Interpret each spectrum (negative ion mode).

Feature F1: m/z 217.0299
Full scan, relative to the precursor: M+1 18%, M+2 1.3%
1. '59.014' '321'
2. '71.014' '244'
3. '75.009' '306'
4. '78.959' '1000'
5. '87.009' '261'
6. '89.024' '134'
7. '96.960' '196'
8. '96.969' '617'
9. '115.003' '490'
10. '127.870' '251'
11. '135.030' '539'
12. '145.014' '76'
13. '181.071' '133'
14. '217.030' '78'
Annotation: Tentatively 2-C-Methylerythritol 4-phosphate, CC(O)(CO)C(O)COP(=O)(O)O (C5H13O7P, [M-H]-). What was isolated is the M+2 isotope of that ion. Retention time: 44 s. Collision energy 35.

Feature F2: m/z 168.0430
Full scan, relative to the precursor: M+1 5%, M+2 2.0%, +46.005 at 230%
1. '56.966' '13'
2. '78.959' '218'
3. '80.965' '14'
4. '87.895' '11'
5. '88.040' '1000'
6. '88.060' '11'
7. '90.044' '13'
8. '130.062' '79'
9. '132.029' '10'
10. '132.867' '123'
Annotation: Composition C4H11NO4P-; not identified further. This ion alone may not settle the call. Retention time: 47 s. Collision energy 35.

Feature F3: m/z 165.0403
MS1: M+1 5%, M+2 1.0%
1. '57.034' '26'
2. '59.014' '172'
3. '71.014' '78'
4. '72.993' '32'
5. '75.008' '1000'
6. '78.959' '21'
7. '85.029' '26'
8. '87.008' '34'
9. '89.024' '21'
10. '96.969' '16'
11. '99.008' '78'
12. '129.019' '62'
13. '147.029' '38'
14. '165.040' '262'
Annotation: [M-H]- of C5H10O6, probably Xylonic acid, O=C(O)C(O)C(O)C(O)CO. Class: Organooxygen compounds. Retention time: 45 s. Collision energy 35.
Peak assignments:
- m/z 59.014 C2H3O2- acetate or sugar cross-ring ion
- m/z 71.014 C3H3O2- (C2H6O4 lost)
- m/z 75.008 C2H3O3- (C3H6O3 lost)
- m/z 99.008 C4H3O3- (CH6O3 lost)
- m/z 129.019 C5H5O4- (2 H2O lost)
- m/z 165.040 precursor
Chance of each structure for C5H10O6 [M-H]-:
- Xylonic acid, O=C(O)C(O)C(O)C(O)CO 78%
- other 22%

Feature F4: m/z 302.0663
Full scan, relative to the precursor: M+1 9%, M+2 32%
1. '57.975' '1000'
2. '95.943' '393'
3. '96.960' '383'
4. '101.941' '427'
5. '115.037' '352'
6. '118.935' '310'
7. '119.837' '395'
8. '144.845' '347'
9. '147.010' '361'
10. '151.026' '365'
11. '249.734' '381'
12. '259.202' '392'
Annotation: Likely inorganic or metal-containing ion. Retention time: 130 s. Collision energy 35.

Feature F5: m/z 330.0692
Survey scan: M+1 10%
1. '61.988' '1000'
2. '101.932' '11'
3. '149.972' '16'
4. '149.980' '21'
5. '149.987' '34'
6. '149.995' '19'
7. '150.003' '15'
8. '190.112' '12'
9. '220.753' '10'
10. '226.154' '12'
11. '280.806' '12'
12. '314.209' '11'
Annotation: No annotation. Retention time: 177 s. Collision energy 35.

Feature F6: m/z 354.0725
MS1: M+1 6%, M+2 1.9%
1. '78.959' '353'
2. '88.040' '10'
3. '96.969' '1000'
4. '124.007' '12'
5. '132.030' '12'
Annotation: Formula candidates: C8H22NO10P2-, score 0.58. Under C8H22NO10P2-: main product ions: 96.969 H2O4P-, 78.959 O3P-. Retention time: 47 s. Collision energy 35.

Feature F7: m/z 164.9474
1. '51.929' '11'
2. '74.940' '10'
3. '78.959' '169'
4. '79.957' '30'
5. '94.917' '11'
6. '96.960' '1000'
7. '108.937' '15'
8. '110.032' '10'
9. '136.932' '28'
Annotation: Likely inorganic or metal-containing ion. The spectrum may be mixed. Retention time: 130 s. Collision energy 35.

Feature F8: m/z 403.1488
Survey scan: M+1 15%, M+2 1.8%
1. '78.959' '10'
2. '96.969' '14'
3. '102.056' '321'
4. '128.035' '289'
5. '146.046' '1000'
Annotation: Formula candidates: C13H28N2O10P-, score 0.80. Under C13H28N2O10P-: fragments: 146.046 C5H8NO4-, 128.035 C5H6NO3-, 102.056 C4H8NO2-. Retention time: 44 s. Collision energy 35.

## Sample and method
Source: Homo sapiens
MS platform: Thermo Fusion Tribrid Orbitrap
Material: colon biopsy
Treatment: none (non-IBD control)
Clinical group: non-IBD control
This injection: sample source: Biopsy; factor: Control; chromatography: Reversed phase; ACQUITY UPLC CSH C18 (100 x 1 mm, 1.7 um)
Dataset: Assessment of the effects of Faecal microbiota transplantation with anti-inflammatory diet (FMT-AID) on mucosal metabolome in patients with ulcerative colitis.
